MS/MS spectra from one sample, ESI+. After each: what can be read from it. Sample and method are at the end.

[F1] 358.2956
strong (>30%): 105.034 [C7H5O+] 109.101 [C8H13+] 121.029 [C7H5O2+] 163.075 [C10H11O2+] 179.071
medium (5-30%): 71.086 [C5H11+] 81.070 [C6H9+] 93.070 [C7H9+] 95.086 [C7H11+] 99.081 [C6H11O+] 107.086 [C8H11+] 125.097 [C8H13O+] 137.097 [C9H13O+] 151.112 [C10H15O+] 155.107 [C9H15O2+] 189.113 [C9H17O4+] 211.061 277.217 [C18H29O2+ (C2H11NO2 lost)] 279.232 [C18H31O2+ (C2H9NO2 lost)] 297.243 [C18H33O3+ (C2H7NO lost)] 325.201 343.213
Interpretation: Tentative composition C20H40NO4+. Retention time: 290 s.

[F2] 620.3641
strong (>30%): 97.101 [C7H13+] 125.096 [C8H13O+] 137.060 [C8H9O2+] 161.060 [C10H9O2+] 189.112 [C9H17O4+] 227.128 [C12H19O4+] 291.101 [C19H15O3+] 323.128 [C20H19O4+] 345.110 415.232
medium (5-30%): 55.055 [C4H7+] 83.086 [C6H11+] 107.086 [C8H11+] 153.091 [C9H13O2+] 171.102 [C9H15O3+] 184.050 199.076 [C13H11O2+] 228.131 259.076 [C18H11O2+] 260.083 [C18H12O2+•] 292.106 397.222 [C21H33O7+]
Interpretation: Tentative composition C30H54NO12+. Retention time: 287 s.

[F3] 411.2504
strong (>30%): 411.251 [C24H36NaO4+ (precursor)]
medium (5-30%): 180.990
weak (<5%): 57.070 [C4H9+] 69.070 [C5H9+] 81.070 [C6H9+] 83.086 [C6H11+] 89.060 95.086 [C7H11+] 97.101 [C7H13+] 99.044 [C5H7O2+] 109.101 [C8H13+] 111.117 [C8H15+] 133.086 152.995 155.070 [C8H11O3+] 162.979 195.123 237.052 255.062 [C13H12NaO4+] 293.115 311.126 [C17H20NaO4+] 367.189 [C21H28NaO4+ (C3H8 lost)]
Interpretation: Likely formula C24H36O4 ([M+Na]+, ion C24H36NaO4+). This ion alone may not settle the call. Retention time: 285 s.

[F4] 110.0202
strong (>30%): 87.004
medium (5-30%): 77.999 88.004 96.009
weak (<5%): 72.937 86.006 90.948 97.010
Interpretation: Reads as magnesium adduct ion (MgC2H4N3O+). A better scan would help confirm this. Retention time: 272 s.

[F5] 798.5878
strong (>30%): 309.258 [C23H33+] 355.263 [C24H35O2+] 373.274 [C24H37O3+] 391.284 [C24H39O4+]
medium (5-30%): 145.101 [C11H13+] 215.180 [C16H23+] 310.261 337.253 [C24H33O+] 356.267 374.277 392.288
weak (<5%): 109.101 147.117 149.133 [C11H17+] 163.148 199.149 201.164 245.154 255.174 319.242 [C24H31+] 327.268 338.256
Interpretation: [2M+NH4]+ of C24H38O4; probably 12-Ketolithocholic acid, CC(CCC(=O)O)C1CCC2C3CCC4CC(O)CCC4(C)C3CC(=O)C12C or a near isomer. Likely class: Steroids and steroid derivatives. This ion alone may not settle the call. Retention time: 280 s.

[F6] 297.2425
strong (>30%): 57.070 [C4H9+] 67.055 [C5H7+] 69.070 [C5H9+] 81.070 [C6H9+] 83.086 [C6H11+] 93.070 [C7H9+] 95.086 [C7H11+] 97.101 [C7H13+] 107.086 [C8H11+] 109.101 [C8H13+] 121.101 [C9H13+] 135.117 [C10H15+] 279.232 [C18H31O2+ (H2O lost)]
medium (5-30%): 55.055 [C4H7+] 71.086 [C5H11+] 79.054 [C6H7+] 87.044 [C4H7O2+] 111.081 [C7H11O+] 123.117 [C9H15+] 127.112 [C8H15O+] 149.133 [C11H17+] 261.221 [C18H29O+ (2 H2O lost)]
Interpretation: Tentatively the lipid FA 18:1;O2 (C18H34O4, [M+H-H2O]+). Retention time: 273 s.

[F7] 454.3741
strong (>30%): 69.070 [C5H9+] 83.086 [C6H11+] 89.060 [C4H9O2+] 111.117 [C8H15+] 133.086 [C6H13O3+] 239.149 [C10H23O6+]
medium (5-30%): 55.055 [C4H7+] 57.070 [C4H9+] 67.055 [C5H7+] 71.086 [C5H11+] 81.070 [C6H9+] 85.101 [C6H13+] 87.044 [C4H7O2+] 93.070 [C7H9+] 95.086 [C7H11+] 97.101 [C7H13+] 107.086 [C8H11+] 109.101 [C8H13+] 125.133 [C9H17+] 177.112 [C8H17O4+] 413.266 419.337 [C23H47O6+ (H2O + NH3 lost)]
Interpretation: Likely formula C23H48O7 ([M+NH4]+, ion C23H52NO7+). Retention time: 271 s.

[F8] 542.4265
strong (>30%): 69.070 [C5H9+] 89.060 [C4H9O2+] 133.086 [C6H13O3+]
medium (5-30%): 55.055 [C4H7+] 57.070 [C4H9+] 71.086 [C5H11+] 81.070 [C6H9+] 83.086 [C6H11+] 85.101 [C6H13+] 87.044 [C4H7O2+] 90.063 95.086 [C7H11+] 97.101 [C7H13+] 105.070 [C8H9+] 109.102 [C8H13+] 111.117 [C8H15+] 123.117 [C9H15+] 125.133 [C9H17+] 149.097 [C10H13O+] 165.092 [C10H13O2+] 177.113 [C8H17O4+] 327.203 [C14H31O8+]
Interpretation: Likely formula C27H56O9 ([M+NH4]+, ion C27H60NO9+). Retention time: 273 s.
Ranked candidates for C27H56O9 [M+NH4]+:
CCCCCCCCCCCC(O)COCCOCCOCCOCCOCCOCCOCCO (in silico) 0.09
CCCCCCCCCCCCOCOCCOCCOCCOCCOCCOCCOCCO 0.05
not listed 0.86

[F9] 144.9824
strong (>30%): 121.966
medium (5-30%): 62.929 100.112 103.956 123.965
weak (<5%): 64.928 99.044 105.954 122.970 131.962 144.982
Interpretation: Likely inorganic or metal-containing ion. Retention time: 293 s.

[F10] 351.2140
strong (>30%): 351.214 [C18H32NaO5+ (precursor)]
medium (5-30%): 81.070 [C6H9+] 93.070 [C7H9+] 95.086 [C7H11+] 109.101 [C8H13+] 317.175 333.204 [C18H30NaO4+ (H2O lost)]
weak (<5%): 57.070 [C4H9+] 67.055 [C5H7+] 69.034 [C4H5O+] 83.085 [C6H11+] 89.060 97.101 [C7H13+] 107.086 [C8H11+] 111.117 [C8H15+] 118.020 125.096 [C8H13O+] 145.102 [C11H13+] 179.070 [C10H11O3+] 228.995 260.950 318.179
Interpretation: Tentative composition C18H32NaO5+. This ion alone may not settle the call. Retention time: 279 s.

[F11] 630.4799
strong (>30%): 89.060 [C4H9O2+] 133.086 [C6H13O3+]
medium (5-30%): 55.055 [C4H7+] 57.070 [C4H9+] 59.050 [C3H7O+] 69.070 [C5H9+] 81.070 [C6H9+] 83.086 [C6H11+] 87.044 [C4H7O2+] 90.063 95.049 [C6H7O+] 95.086 [C7H11+] 97.101 [C7H13+] 109.101 [C8H13+] 111.117 [C8H15+] 131.071 [C6H11O3+] 146.845 177.113 [C8H17O4+] 287.147 360.756 534.971 578.972
Interpretation: Tentatively CCCCCCCCCCCOCCOCCOCCOCCOCCOCCOCCOCCOCCOCCO or a related isomer (C31H64O11, [M+NH4]+). Retention time: 274 s.
Ranked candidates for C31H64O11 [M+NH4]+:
CCCCCCCCCCCC(O)COCCOCCOCCOCCOCCOCCOCCOCCOCCO (in silico) 0.07
CCCCCCCCCCCOCCOCCOCCOCCOCCOCCOCCOCCOCCOCCO 0.03
not listed 0.90

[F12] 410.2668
strong (>30%): 238.253 [C16H32N+] 256.264 [C16H34NO+]
medium (5-30%): 57.070 [C4H9+] 67.055 [C5H7+] 69.070 [C5H9+] 81.070 [C6H9+] 83.086 [C6H11+] 84.081 [C5H10N+] 89.060 [C4H9O2+] 95.086 [C7H11+] 97.101 [C7H13+] 133.086 [C6H13O3+] 147.118 [C11H15+] 155.011 [C3H8O5P+] 180.990 [C4H6O6P+] 195.124 239.256 310.261 336.231 [C16H35NO4P+ (C3H6O2 lost)] 351.162 392.256 [C19H39NO5P+ (H2O lost)] 410.267 [C19H41NO6P+ (precursor)]
Interpretation: Probably LPE O-14:1, C19H40NO6P, as [M+H]+. Retention time: 291 s.

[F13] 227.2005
strong (>30%): 69.070 [C5H9+] 83.086 [C6H11+] 90.977 95.086 [C7H11+] 109.101 [C8H13+]
medium (5-30%): 55.055 [C4H7+] 67.055 [C5H7+] 81.070 [C6H9+] 93.070 [C7H9+] 97.101 [C7H13+] 107.086 [C8H11+] 119.086 [C9H11+] 121.101 [C9H13+] 123.117 [C9H15+] 133.102 135.117 149.060 149.133 [C11H17+ (C3H10O2 lost)] 151.148 [C11H19+ (C3H8O2 lost)] 175.148 [C13H19+ (CH8O2 lost)] 191.180 [C14H23+ (2 H2O lost)] 193.159 [C13H21O+ (CH6O lost)]
Interpretation: Likely formula C14H26O2 ([M+H]+, ion C14H27O2+). Retention time: 291 s.

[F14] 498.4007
strong (>30%): 69.070 [C5H9+] 89.060 [C4H9O2+] 133.086 [C6H13O3+]
medium (5-30%): 55.055 [C4H7+] 57.070 [C4H9+] 71.086 [C5H11+] 81.070 [C6H9+] 83.086 [C6H11+] 87.044 [C4H7O2+] 93.070 [C7H9+] 95.086 [C7H11+] 97.101 [C7H13+] 99.080 [C6H11O+] 105.070 [C8H9+] 107.086 [C8H11+] 109.101 [C8H13+] 111.117 [C8H15+] 123.117 [C9H15+] 125.133 [C9H17+] 149.096 [C10H13O+] 177.112 [C8H17O4+] 283.174
Interpretation: Tentatively CCCCCCCCCCCOCCOCCOCCOCCOCCOCCOCCO or a related isomer (C25H52O8, [M+NH4]+). Retention time: 278 s.
Ranked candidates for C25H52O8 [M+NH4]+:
CCCCCCCCCCCC(O)COCCOCCOCCOCCOCCOCCO (in silico) 0.10
CCCCCCCCCCCOCCOCCOCCOCCOCCOCCOCCO 0.04
not listed 0.86

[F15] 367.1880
strong (>30%): 180.990 [C6H6KO4+]
medium (5-30%): 134.985 [C5H4KO2+] 152.995 [C5H6KO3+] 162.979 [C6H4KO3+] 237.052 [C10H14KO4+] 255.063 [C10H16KO5+]
weak (<5%): 181.993 199.001 211.094 350.305
Interpretation: Likely formula C18H32O5 ([M+K]+, ion C18H32KO5+). This ion alone may not settle the call. Retention time: 286 s.

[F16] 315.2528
strong (>30%): 67.055 [C5H7+] 69.070 [C5H9+] 81.070 [C6H9+] 83.086 [C6H11+] 95.086 [C7H11+] 109.101 [C8H13+] 121.101 [C9H13+] 123.117 [C9H15+] 149.060 256.264 279.232 [C18H31O2+ (2 H2O lost)]
medium (5-30%): 57.070 [C4H9+] 71.086 [C5H11+] 93.070 [C7H9+] 97.101 [C7H13+] 107.086 [C8H11+] 119.086 [C9H11+] 135.117 [C10H15+] 137.133 [C10H17+] 149.096 [C10H13O+] 149.133 [C11H17+] 280.235
Interpretation: Tentatively the lipid FA 18:1;O2 (C18H34O4, [M+H]+). Retention time: 281 s.

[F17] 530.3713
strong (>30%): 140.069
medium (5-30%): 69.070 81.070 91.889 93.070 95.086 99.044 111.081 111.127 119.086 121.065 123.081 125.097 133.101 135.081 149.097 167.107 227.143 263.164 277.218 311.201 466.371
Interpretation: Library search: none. No formula scored well. Fragments with one fitting formula: 167.107 C10H15O2+, 149.097 C10H13O+, 135.081 C9H11O+, 133.101 C10H13+, 125.097 C8H13O+, 123.081 C8H11O+, 121.065 C8H9O+, 119.086 C9H11+, 111.081 C7H11O+, 99.044 C5H7O2+, 95.086 C7H11+, 93.070 C7H9+, 81.070 C6H9+, 69.070 C5H9+. Retention time: 278 s.

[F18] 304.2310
strong (>30%): 69.070 [C5H9+] 81.070 [C6H9+] 83.086 [C6H11+] 90.977 95.086 [C7H11+] 97.101 [C7H13+] 111.117 [C8H15+] 113.060 [C6H9O2+] 121.101 [C9H13+] 149.096 [C10H13O+] 180.102 191.180 [C14H23+] 287.204 [C16H31O2S+ (NH3 lost)]
medium (5-30%): 55.055 [C4H7+] 61.011 [C2H5S+] 71.086 [C5H11+] 107.086 [C8H11+] 109.102 [C8H13+] 123.117 [C9H15+] 125.097 [C8H13O+] 135.117 [C10H15+] 209.191 [C14H25O+ (C2H9NOS lost)]
Interpretation: Tentative composition C16H34NO2S+. A better scan would help confirm this. Retention time: 276 s.

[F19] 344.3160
strong (>30%): 60.045 [C2H6NO+] 247.206 265.216 293.211 326.305 [C20H40NO2+ (H2O lost)] 344.316 [C20H42NO3+ (precursor)]
medium (5-30%): 57.070 [C4H9+] 67.055 [C5H7+] 81.070 [C6H9+] 89.060 93.070 [C7H9+] 95.086 [C7H11+] 98.984 107.086 [C8H11+] 109.101 [C8H13+] 121.101 [C9H13+] 123.117 [C9H15+] 135.117 [C10H15+] 275.201 296.295 [C19H38NO+ (CH4O2 lost)] 308.295 [C20H38NO+ (2 H2O lost)] 311.222
Interpretation: Likely formula C20H41NO3 ([M+H]+, ion C20H42NO3+). Retention time: 275 s.

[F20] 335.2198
strong (>30%): 335.219 [C18H32NaO4+ (precursor)]
medium (5-30%): 109.101 [C8H13+] 155.107 [C9H15O2+] 173.117 [C9H17O3+]
weak (<5%): 67.055 [C5H7+] 69.070 [C5H9+] 71.086 [C5H11+] 81.070 [C6H9+] 93.070 [C7H9+] 95.086 [C7H11+] 97.101 [C7H13+] 99.081 [C6H11O+] 105.070 [C8H9+] 113.060 [C6H9O2+] 121.101 [C9H13+] 123.081 [C8H11O+] 133.102 [C10H13+] 143.107 [C8H15O2+] 156.110 174.121 211.170 [C13H23O2+] 317.210 [C18H30NaO3+ (H2O lost)]
Interpretation: Likely formula C18H32O4 ([M+Na]+, ion C18H32NaO4+). Retention time: 273 s.

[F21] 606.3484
strong (>30%): 83.086 [C6H11+] 97.101 [C7H13+] 125.096 [C8H13O+] 189.112 [C9H17O4+] 213.113 [C11H17O4+] 227.128 [C12H19O4+]
medium (5-30%): 55.055 [C4H7+] 67.055 [C5H7+] 69.070 [C5H9+] 79.054 [C6H7+] 107.086 [C8H11+] 111.081 [C7H11O+] 153.091 [C9H13O2+] 157.086 [C8H13O3+] 171.101 [C9H15O3+] 175.097 [C8H15O4+] 228.131 383.207 [C20H31O7+] 397.222 [C21H33O7+] 401.217 [C20H33O8+] 402.220 415.232 [C21H35O8+]
Interpretation: Tentative composition C29H52NO12+. Retention time: 278 s.

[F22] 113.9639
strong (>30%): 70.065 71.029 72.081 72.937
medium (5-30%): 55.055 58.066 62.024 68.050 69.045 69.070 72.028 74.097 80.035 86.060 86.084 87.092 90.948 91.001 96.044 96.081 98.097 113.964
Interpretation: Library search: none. No formula scored well. Retention time: 273 s.

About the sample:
Organism or sample type: Homo sapiens
Instrument: Q Exactive
Study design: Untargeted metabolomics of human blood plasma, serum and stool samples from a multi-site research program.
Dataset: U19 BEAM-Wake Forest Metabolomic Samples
Tags: Serum, Plasma, Fecal
Accession: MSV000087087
